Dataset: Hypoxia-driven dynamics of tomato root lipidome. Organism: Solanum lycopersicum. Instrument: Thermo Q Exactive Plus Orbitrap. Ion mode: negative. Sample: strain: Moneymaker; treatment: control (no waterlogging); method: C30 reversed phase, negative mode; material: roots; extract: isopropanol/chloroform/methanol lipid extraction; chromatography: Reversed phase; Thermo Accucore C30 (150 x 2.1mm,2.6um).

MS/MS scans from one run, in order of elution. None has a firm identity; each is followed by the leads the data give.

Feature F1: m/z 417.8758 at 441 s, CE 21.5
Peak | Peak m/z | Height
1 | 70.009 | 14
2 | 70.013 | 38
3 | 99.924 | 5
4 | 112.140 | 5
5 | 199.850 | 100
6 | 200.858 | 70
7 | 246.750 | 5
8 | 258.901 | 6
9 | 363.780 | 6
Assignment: Likely inorganic or metal-containing ion. This scan alone may not settle the call.

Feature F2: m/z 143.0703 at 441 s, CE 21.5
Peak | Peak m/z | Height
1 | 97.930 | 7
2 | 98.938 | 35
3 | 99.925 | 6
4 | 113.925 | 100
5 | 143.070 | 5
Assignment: Likely inorganic or metal-containing ion. The spectrum may be mixed.

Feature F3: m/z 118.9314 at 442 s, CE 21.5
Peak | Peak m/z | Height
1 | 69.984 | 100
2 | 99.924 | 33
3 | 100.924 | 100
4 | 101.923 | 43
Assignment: Likely inorganic or metal-containing ion. The spectrum may be mixed.
